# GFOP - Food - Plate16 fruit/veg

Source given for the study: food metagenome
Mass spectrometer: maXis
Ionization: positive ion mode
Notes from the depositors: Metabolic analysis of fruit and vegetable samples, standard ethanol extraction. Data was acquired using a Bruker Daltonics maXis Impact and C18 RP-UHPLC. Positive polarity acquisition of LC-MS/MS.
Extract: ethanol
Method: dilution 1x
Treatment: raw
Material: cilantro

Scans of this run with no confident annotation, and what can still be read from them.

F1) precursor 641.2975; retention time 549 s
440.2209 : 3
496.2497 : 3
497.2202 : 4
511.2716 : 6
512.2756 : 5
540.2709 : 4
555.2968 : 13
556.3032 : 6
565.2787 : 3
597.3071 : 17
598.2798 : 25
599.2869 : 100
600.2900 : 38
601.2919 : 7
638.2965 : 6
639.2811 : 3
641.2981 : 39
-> Losses from the precursor: C2H2O to 599.2869, CO2 to 597.3071, C3H2O3 to 555.2968. Formula candidates: C30H50NaO11S+ (89% of fragment height).

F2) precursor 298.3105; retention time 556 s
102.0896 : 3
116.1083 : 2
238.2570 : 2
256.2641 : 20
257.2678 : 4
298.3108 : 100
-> The ion is C19H40NO+. A better scan would help confirm this.

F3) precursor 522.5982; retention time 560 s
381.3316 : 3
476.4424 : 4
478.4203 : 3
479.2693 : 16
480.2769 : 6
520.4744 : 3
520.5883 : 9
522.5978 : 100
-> Ion formula probably C36H76N+. A better scan would help confirm this.

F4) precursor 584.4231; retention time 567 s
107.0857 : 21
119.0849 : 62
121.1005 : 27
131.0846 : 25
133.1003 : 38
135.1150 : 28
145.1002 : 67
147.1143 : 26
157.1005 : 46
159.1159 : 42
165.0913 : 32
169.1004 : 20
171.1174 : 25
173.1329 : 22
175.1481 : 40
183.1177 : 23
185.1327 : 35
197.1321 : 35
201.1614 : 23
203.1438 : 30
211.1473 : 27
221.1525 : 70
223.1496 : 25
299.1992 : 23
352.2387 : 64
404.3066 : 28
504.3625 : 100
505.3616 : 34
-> Fragments with one fitting formula: 173.1329 C13H17+, 169.1004 C13H13+, 165.0913 C10H13O2+, 159.1159 C12H15+, 157.1005 C12H13+, 145.1002 C11H13+, 133.1003 C10H13+, 131.0846 C10H11+, 121.1005 C9H13+, 119.0849 C9H11+, 107.0857 C8H11+.

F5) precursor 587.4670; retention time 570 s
109.1009 : 16 (C8H13+)
119.0864 : 16
121.1002 : 13 (C9H13+)
133.1011 : 13 (C10H13+)
135.1177 : 15
147.1162 : 17 (C11H15+)
149.1330 : 10 (C11H17+)
159.1170 : 8 (C12H15+)
160.0882 : 8 (C11H12O+•)
161.1317 : 9 (C12H17+)
163.1473 : 7 (C12H19+)
171.1140 : 8
173.1317 : 15 (C13H17+)
189.1625 : 8 (C14H21+)
215.1796 : 9 (C16H23+)
217.1938 : 11 (C16H25+)
221.1506 : 9
259.2078 : 10
261.2216 : 24 (C18H29O+)
309.2441 : 37
310.2425 : 8
335.2564 : 33 (C21H35O3+)
337.2704 : 12
495.4215 : 8
513.4319 : 10
569.4565 : 19 (C37H61O4+ (loss of H2O))
570.4592 : 13
587.4680 : 100 (precursor)
-> The ion is C37H63O5+. Class: Glycerolipids.

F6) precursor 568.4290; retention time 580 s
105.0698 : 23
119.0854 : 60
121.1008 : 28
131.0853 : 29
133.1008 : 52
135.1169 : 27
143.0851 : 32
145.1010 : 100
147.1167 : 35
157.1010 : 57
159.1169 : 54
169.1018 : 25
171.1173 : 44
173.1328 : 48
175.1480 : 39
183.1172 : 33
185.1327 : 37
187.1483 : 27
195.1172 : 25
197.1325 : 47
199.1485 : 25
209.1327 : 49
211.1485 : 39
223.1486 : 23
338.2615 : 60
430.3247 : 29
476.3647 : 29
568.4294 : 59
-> Fragments with one fitting formula: 173.1328 C13H17+, 159.1169 C12H15+, 157.1010 C12H13+, 147.1167 C11H15+, 145.1010 C11H13+, 143.0851 C11H11+, 135.1169 C10H15+, 133.1008 C10H13+, 131.0853 C10H11+, 121.1008 C9H13+, 119.0854 C9H11+, 105.0698 C8H9+.

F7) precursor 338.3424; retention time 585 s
69.0700 : 31 (C5H9+)
81.0695 : 47 (C6H9+)
83.0856 : 61 (C6H11+)
93.0691 : 33 (C7H9+)
95.0856 : 47 (C7H11+)
97.0642 : 43 (C6H9O+)
97.1014 : 84 (C7H13+)
100.0757 : 51 (C5H10NO+)
107.0860 : 39 (C8H11+)
109.1002 : 42 (C8H13+)
111.0799 : 49 (C7H11O+)
111.1160 : 47 (C8H15+)
114.0898 : 47
121.1013 : 67 (C9H13+)
123.1173 : 26 (C9H15+)
125.0943 : 43
128.1068 : 57 (C7H14NO+)
135.1173 : 79 (C10H15+)
139.1118 : 40 (C9H15O+)
142.1236 : 23
149.1331 : 61 (C11H17+)
153.1248 : 24
156.1389 : 19 (C9H18NO+)
163.1484 : 20 (C12H19+)
177.1646 : 25
303.3051 : 36 (C22H39+ (loss of H2O + NH3))
321.3171 : 41
338.3418 : 100 (precursor)
-> Likely formula C22H43NO ([M+H]+, ion C22H44NO+).

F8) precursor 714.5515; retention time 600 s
233.2261 : 4
245.2258 : 5 (C18H29+)
250.2532 : 10 (C17H32N+)
251.2574 : 2
262.2534 : 100 (C18H32N+)
263.2564 : 20
272.2588 : 6 (C16H34NO2+)
280.2636 : 13 (C18H34NO+)
281.2679 : 2
504.4775 : 7 (C33H62NO2+)
505.4807 : 2
516.4778 : 25 (C34H62NO2+)
517.4822 : 10
518.4930 : 6 (C34H64NO2+)
519.4941 : 2
534.4886 : 19 (C34H64NO3+)
535.4935 : 8
696.5410 : 8 (C40H74NO8+ (loss of H2O))
697.5438 : 4
-> A weak lead: HexCer 34:2;O3, C40H75NO9, [M+H]+.

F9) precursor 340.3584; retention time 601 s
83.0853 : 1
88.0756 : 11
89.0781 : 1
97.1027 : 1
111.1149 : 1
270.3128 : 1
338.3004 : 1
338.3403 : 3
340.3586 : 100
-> Formula candidates: C22H46NO+ (58% of fragment height). If right, neutral C22H45NO, [M+H]+. Under C22H46NO+: fragments: 88.0756 C4H10NO+, 83.0853 C6H11+.

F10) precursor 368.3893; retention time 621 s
144.1384 : 23 (C8H18NO+)
203.0524 : 5
368.3897 : 100 (precursor)
-> Likely formula C24H49NO ([M+H]+, ion C24H50NO+). A better scan would help confirm this.
Ranked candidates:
N-hexadecyloctanamide, CCCCCCCCCCCCCCCCNC(=O)CCCCCCC as [M+H]+, p=0.10
cethexonium, CCCCCCCCCCCCCCCC[N+](C)(C)C1CCCCC1O as [M]+, p=0.04
other, p=0.86

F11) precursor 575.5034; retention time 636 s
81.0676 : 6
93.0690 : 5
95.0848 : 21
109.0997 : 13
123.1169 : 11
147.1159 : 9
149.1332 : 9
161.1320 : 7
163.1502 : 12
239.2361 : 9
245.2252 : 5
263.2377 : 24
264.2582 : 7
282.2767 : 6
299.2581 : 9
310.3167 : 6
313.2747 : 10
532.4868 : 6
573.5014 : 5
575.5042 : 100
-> Ion formula probably C37H67O4+. This spectrum alone may not be enough to confirm it.

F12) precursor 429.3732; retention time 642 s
135.0813 : 4
137.0957 : 8 (C9H13O+)
139.0731 : 3
149.0968 : 12
150.0972 : 3
151.0747 : 4
163.1109 : 16 (C11H15O+)
165.0910 : 100 (C10H13O2+)
166.0941 : 15
167.0701 : 5
175.1114 : 5 (C12H15O+)
176.0827 : 3
177.0906 : 25 (C11H13O2+)
177.1270 : 4
179.1065 : 3
187.1123 : 3
191.1056 : 17 (C12H15O2+)
192.1105 : 4
201.1289 : 3
205.1210 : 17 (C13H17O2+)
215.1428 : 3
219.1391 : 11
233.1515 : 5
247.1707 : 4
261.1821 : 3
275.1966 : 3
303.2334 : 4
429.3723 : 21 (precursor)
-> Likely formula C29H48O2 ([M+H]+, ion C29H49O2+).
Ranked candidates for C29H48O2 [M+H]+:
C=C(C)CCCC(C)CCCC(C)CCCC1(C)CCc2c(C)c(O)c(C)c(C)c2O1, p=0.30
C=C(C)C(CCC(C)CCCC(C)C)CCC1(C)CCc2c(C)c(O)c(C)c(C)c2O1, p=0.03
other, p=0.67

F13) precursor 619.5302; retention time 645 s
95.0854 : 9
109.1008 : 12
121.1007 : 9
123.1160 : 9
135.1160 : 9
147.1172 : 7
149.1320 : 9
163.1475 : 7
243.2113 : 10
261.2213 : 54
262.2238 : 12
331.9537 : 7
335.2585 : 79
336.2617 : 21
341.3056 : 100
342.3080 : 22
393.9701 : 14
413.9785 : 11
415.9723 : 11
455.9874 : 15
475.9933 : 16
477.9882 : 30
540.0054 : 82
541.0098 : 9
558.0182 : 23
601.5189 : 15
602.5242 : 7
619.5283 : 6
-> Likely formula C39H70O5 ([M+H]+, ion C39H71O5+).

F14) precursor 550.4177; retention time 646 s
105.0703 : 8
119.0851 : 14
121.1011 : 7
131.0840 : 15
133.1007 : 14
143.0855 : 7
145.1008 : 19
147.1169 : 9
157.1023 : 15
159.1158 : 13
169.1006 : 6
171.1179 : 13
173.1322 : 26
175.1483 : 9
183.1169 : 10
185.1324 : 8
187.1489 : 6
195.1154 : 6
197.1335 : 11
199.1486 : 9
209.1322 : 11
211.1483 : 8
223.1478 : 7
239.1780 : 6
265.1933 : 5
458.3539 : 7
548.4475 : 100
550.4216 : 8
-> Fragments with one fitting formula: 173.1322 C13H17+, 169.1006 C13H13+, 159.1158 C12H15+, 147.1169 C11H15+, 145.1008 C11H13+, 143.0855 C11H11+, 133.1007 C10H13+, 121.1011 C9H13+, 119.0851 C9H11+, 105.0703 C8H9+.

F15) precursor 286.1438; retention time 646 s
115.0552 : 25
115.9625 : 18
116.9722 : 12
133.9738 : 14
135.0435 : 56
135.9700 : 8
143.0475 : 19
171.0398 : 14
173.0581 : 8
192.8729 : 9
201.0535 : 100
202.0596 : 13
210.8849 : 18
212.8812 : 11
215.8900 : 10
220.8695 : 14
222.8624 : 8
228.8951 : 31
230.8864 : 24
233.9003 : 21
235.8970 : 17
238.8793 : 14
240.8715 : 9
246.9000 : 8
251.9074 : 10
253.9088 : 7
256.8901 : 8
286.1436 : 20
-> The ion is C17H20NO3+. A better scan would help confirm this. Much of the strong signal is not assigned to this ion.

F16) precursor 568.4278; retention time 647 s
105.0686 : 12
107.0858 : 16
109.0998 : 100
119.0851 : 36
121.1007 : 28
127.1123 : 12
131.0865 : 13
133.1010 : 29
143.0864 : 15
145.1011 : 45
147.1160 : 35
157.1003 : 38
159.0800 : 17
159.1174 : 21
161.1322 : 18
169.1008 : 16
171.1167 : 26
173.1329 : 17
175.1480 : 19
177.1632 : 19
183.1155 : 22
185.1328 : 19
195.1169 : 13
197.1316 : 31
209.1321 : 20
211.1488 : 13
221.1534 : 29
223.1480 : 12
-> Fragments with one fitting formula: 171.1167 C13H15+, 169.1008 C13H13+, 161.1322 C12H17+, 157.1003 C12H13+, 147.1160 C11H15+, 145.1011 C11H13+, 133.1010 C10H13+, 121.1007 C9H13+, 119.0851 C9H11+, 107.0858 C8H11+.

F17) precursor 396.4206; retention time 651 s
172.1695 : 11 (C10H22NO+)
173.1733 : 2
200.2034 : 4
228.2303 : 2
256.2649 : 4
284.2946 : 3 (C18H38NO+)
396.4209 : 100 (precursor)
-> The ion is C26H54NO+. A better scan would help confirm this.
Ranked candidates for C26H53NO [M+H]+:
N-octadecyloctanamide, CCCCCCCCCCCCCCCCCCNC(=O)CCCCCCC, p=0.10
CCCCCCCCCCCCCCCCCCNC(=O)C(CCC)CCC (in silico), p=0.03
other, p=0.87

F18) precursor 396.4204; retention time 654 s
144.1384 : 18 (C8H18NO+)
145.1387 : 2
396.4205 : 100 (precursor)
-> The ion is C26H54NO+.
Ranked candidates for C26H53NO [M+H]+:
N-octadecyloctanamide, CCCCCCCCCCCCCCCCCCNC(=O)CCCCCCC, p=0.13
CCCCCCCCCCCCCCCCCCNC(=O)C(CCC)CCC (in silico), p=0.04
other, p=0.83

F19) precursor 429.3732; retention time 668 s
135.0788 : 2
136.0874 : 3
137.0951 : 4 (C9H13O+)
149.0958 : 7 (C10H13O+)
163.1117 : 10 (C11H15O+)
164.0830 : 20 (C10H12O2+•)
165.0907 : 100 (C10H13O2+)
166.0945 : 12
175.1115 : 3
177.0911 : 12 (C11H13O2+)
178.0965 : 2
187.1110 : 3
191.1061 : 9 (C12H15O2+)
205.1219 : 15 (C13H17O2+)
219.1379 : 6 (C14H19O2+)
233.1534 : 2
429.3723 : 8 (precursor)
-> Likely formula C29H48O2 ([M+H]+, ion C29H49O2+). Class: Prenol lipids.
Ranked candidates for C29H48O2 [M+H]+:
C=C(C)CCCC(C)CCCC(C)CCCC1(C)CCc2c(C)c(O)c(C)c(C)c2O1, p=0.30
C=C(C)C(CCC(C)CCCC(C)C)CCC1(C)CCc2c(C)c(O)c(C)c(C)c2O1, p=0.03
other, p=0.67
